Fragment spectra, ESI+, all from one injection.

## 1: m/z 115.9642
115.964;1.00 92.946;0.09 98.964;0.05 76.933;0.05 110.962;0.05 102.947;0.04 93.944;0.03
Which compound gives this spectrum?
Likely inorganic or metal-containing ion. Elutes at 489 s.

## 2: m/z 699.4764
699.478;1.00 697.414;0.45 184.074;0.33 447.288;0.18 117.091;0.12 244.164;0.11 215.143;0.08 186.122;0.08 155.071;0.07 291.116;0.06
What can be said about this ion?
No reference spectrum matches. No confident formula. Fragments with one fitting formula: 117.091 C6H13O2+. Elutes at 471 s.

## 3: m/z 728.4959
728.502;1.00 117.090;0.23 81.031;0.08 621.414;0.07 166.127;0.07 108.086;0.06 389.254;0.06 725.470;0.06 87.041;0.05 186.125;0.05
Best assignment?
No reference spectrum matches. No confident formula. Elutes at 482 s.

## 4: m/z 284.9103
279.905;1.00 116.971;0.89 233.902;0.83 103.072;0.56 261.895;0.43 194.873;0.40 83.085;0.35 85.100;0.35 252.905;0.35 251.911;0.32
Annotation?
Likely inorganic or metal-containing ion. Elutes at 473 s.

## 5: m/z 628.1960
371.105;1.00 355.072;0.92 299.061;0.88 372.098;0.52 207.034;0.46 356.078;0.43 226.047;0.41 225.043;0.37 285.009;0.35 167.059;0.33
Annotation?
Likely siloxane background ion. A better scan would help confirm this. Elutes at 474 s.

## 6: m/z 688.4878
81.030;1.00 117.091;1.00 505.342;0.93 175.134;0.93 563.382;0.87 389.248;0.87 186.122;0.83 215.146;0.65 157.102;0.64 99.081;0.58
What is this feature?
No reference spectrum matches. No confident formula. Fragments with one fitting formula: 117.091 C6H13O2+, 99.081 C6H11O+. Elutes at 471 s.

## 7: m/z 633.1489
633.148;1.00[C33H31Cl2N4O3S+ (precursor)] 226.047;0.15 357.074;0.15 447.111;0.14[C22H23Cl2N3O3+•] 282.054;0.13 356.070;0.13 371.102;0.12[C16H21Cl2N4O2+] 266.020;0.12[C10H7ClN4O3+•] 299.073;0.12 209.012;0.12
Best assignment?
Tentative composition C33H31Cl2N4O3S+. A better scan would help confirm this. Elutes at 473 s.

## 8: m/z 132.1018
86.097;1.00[C5H12N+] 132.103;0.37[C6H14NO2+ (precursor)] 115.962;0.14 106.011;0.09 97.006;0.09 104.951;0.07 100.012;0.07 87.930;0.07 97.065;0.06[C6H9O+] 98.001;0.06
Best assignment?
Tentatively Leucine, CC(C)CC(N)C(=O)O or a related isomer (C6H13NO2, [M+H]+). Elutes at 461 s.
Ranked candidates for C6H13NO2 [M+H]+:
Leucine, CC(C)CC(N)C(=O)O (0.50)
Isoleucine, CCC(C)C(N)C(=O)O (0.07)
other (0.43)

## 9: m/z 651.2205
337.105;1.00[C18H18NaO5+] 338.107;0.20 648.443;0.09 282.278;0.08 264.273;0.07 341.182;0.06 252.268;0.05 155.026;0.04 603.426;0.04 616.639;0.04
Annotation?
Tentative composition C36H36NaO10+. A better scan would help confirm this. Elutes at 477 s.

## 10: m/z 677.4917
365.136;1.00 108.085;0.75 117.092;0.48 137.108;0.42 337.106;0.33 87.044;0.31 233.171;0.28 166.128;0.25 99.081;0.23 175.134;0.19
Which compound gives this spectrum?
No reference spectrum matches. No confident formula. Fragments with one fitting formula: 87.044 C4H7O2+. Elutes at 472 s.

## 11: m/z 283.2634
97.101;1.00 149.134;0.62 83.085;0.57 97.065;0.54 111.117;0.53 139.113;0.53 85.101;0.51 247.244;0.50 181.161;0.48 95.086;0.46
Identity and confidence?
Ion formula C18H35O2+; adduct and structure open. A better scan would help confirm this. Elutes at 437 s.

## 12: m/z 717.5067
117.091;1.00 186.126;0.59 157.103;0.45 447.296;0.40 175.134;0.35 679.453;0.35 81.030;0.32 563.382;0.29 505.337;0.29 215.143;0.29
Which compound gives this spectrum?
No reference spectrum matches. No confident formula. Fragments with one fitting formula: 117.091 C6H13O2+. Elutes at 485 s.

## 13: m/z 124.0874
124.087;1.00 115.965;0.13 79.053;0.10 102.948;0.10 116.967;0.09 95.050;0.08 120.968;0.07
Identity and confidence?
Tentative composition C6H10N3+. A better scan would help confirm this. Elutes at 484 s.

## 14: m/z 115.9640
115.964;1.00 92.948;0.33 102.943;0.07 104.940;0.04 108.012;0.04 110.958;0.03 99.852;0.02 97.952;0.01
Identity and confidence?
Likely inorganic or metal-containing ion. Elutes at 455 s.

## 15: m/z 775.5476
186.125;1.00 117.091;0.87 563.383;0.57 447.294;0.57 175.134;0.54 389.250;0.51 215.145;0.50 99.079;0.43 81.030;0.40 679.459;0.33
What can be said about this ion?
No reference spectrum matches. No confident formula. Fragments with one fitting formula: 117.091 C6H13O2+. Elutes at 506 s.

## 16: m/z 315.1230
149.060;1.00[C9H9O2+] 105.033;0.47[C7H5O+] 150.058;0.15 313.324;0.08 106.035;0.06 117.074;0.06 85.102;0.06 226.050;0.06 84.089;0.05 270.015;0.05
Identity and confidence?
Tentatively Diethylene glycol dibenzoate, O=C(OCCOCCOC(=O)c1ccccc1)c1ccccc1 (C18H18O5, [M+H]+). A better scan would help confirm this. Elutes at 470 s.
Ranked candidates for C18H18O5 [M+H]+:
Diethylene glycol dibenzoate, O=C(OCCOCCOC(=O)c1ccccc1)c1ccccc1 (0.65)
other (0.35)

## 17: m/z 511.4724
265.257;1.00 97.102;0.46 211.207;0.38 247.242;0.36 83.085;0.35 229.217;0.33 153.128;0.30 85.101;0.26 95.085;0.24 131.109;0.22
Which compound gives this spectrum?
Tentative composition C32H63O4+. Some main peaks are unassigned, so the spectrum may be mixed. Elutes at 487 s.

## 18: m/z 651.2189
337.105;1.00[C18H18NaO5+] 338.106;0.23 649.450;0.06 648.426;0.06 117.096;0.05 172.991;0.05 249.067;0.05 649.290;0.04 86.097;0.04 298.963;0.04
Which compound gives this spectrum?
Ion formula C36H36NaO10+; adduct and structure open. A better scan would help confirm this. Elutes at 444 s.

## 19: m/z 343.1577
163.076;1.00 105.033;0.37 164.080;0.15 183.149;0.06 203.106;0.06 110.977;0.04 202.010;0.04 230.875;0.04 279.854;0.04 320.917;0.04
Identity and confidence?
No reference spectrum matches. Formula candidates: C20H24ClN2O+ 0.52. Assuming C20H24ClN2O+: fragment formulas: 183.149 C10H19N2O+, 105.033 C7H5O+. Elutes at 453 s.

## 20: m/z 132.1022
86.096;1.00[C5H12N+] 132.104;0.21 110.016;0.09 116.972;0.06 98.003;0.05 87.100;0.05 88.002;0.05 117.961;0.05 84.945;0.04 109.018;0.04
Identity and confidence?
Likely formula C6H13NO2 ([M+H]+, ion C6H14NO2+). Likely class: Carboxylic acids and derivatives. A better scan would help confirm this. Elutes at 492 s.
Ranked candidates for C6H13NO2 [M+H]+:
Leucine, CC(C)CC(N)C(=O)O (0.12)
Isoleucine, CCC(C)C(N)C(=O)O (0.06)
Norleucine, CCCCC(N)C(=O)O (0.04)
other (0.78)

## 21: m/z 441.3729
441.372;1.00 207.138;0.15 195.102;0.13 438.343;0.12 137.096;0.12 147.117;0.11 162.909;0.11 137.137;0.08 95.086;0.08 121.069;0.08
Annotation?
Ion formula C30H49O2+; adduct and structure open. A better scan would help confirm this. Elutes at 463 s.

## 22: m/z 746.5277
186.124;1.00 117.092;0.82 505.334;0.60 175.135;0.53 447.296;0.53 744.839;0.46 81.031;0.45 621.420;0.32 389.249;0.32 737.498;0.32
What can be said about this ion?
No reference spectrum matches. No confident formula. Fragments with one fitting formula: 117.092 C6H13O2+. Elutes at 494 s.

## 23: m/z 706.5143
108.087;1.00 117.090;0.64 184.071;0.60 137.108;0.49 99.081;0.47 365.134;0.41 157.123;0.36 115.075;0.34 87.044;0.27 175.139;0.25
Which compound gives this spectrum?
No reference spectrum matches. No confident formula. Fragments with one fitting formula: 115.075 C6H11O2+, 99.081 C6H11O+, 87.044 C4H7O2+. Elutes at 481 s.

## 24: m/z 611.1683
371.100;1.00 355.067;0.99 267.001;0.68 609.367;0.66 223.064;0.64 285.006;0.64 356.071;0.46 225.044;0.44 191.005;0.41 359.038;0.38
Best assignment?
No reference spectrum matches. No confident formula. Elutes at 475 s.

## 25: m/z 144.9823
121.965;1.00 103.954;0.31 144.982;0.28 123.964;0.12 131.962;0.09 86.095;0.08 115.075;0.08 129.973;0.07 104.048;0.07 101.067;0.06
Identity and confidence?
Likely inorganic or metal-containing ion. Elutes at 496 s.

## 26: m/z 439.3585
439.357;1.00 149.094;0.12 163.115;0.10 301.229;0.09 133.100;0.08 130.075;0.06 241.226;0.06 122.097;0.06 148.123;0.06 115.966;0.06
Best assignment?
Ion formula C30H47O2+; adduct and structure open. A better scan would help confirm this. Elutes at 477 s.

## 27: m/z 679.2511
365.137;1.00[C22H21O5+] 337.104;0.76[C16H13N6O3+] 366.136;0.15 365.227;0.14 268.105;0.12 79.064;0.10 83.069;0.10 108.084;0.10 166.124;0.10 368.142;0.10[C28H18N+]
What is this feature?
Tentative composition C36H35N6O8+. A better scan would help confirm this. Elutes at 465 s.

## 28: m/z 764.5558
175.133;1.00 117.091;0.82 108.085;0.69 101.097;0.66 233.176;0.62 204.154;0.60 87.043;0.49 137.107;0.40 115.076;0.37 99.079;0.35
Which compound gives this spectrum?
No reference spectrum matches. No confident formula. Fragments with one fitting formula: 137.107 C8H13N2+, 117.091 C6H13O2+, 115.076 C6H11O2+. Elutes at 505 s.

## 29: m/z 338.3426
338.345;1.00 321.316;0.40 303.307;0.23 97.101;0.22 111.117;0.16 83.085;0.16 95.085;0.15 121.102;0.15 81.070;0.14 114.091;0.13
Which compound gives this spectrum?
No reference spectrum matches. No confident formula. Fragments with one fitting formula: 121.102 C9H13+, 111.117 C8H15+, 97.101 C7H13+, 95.085 C7H11+, 83.085 C6H11+, 81.070 C6H9+. Elutes at 487 s.

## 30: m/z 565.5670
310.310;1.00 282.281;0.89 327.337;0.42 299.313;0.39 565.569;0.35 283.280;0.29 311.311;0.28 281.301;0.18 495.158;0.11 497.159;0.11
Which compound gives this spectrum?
Likely formula C36H72N2O2 ([M+H]+, ion C36H73N2O2+). Elutes at 473 s.

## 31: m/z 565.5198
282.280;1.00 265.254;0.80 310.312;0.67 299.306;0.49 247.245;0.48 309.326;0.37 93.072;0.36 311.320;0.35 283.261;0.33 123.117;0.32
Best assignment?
Tentative composition C36H69O4+. Some main peaks are unassigned, so the spectrum may be mixed. Elutes at 441 s.

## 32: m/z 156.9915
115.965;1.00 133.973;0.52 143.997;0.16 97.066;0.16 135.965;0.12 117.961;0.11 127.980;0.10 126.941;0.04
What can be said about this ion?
Likely inorganic or metal-containing ion. Elutes at 453 s.

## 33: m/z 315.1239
149.060;1.00[C9H9O2+] 105.034;0.38[C7H5O+ benzoyl] 97.098;0.10 104.961;0.09 147.120;0.08 160.080;0.08 183.063;0.08 215.022;0.08 192.131;0.07 133.928;0.07
What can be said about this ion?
[M+H]+ of C18H18O5, probably Diethylene glycol dibenzoate, O=C(OCCOCCOC(=O)c1ccccc1)c1ccccc1. Elutes at 501 s.
Ranked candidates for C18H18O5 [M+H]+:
Diethylene glycol dibenzoate, O=C(OCCOCCOC(=O)c1ccccc1)c1ccccc1 (0.77)
other (0.23)

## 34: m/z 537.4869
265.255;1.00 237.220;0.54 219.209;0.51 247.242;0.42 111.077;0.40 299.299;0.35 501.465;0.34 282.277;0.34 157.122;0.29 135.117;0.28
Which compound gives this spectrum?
Ion formula C34H65O4+; adduct and structure open. A better scan would help confirm this. Elutes at 497 s.

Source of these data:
Organism: Homo sapiens
Instrument: maXis
Clinical group: rotavirus vaccine non-responder
Recent antibiotic use: <1 month
Material: stool
Extract: ethanol extraction
Study: CMI - UVA Fecal Metabolomics 10.11.2018
MassIVE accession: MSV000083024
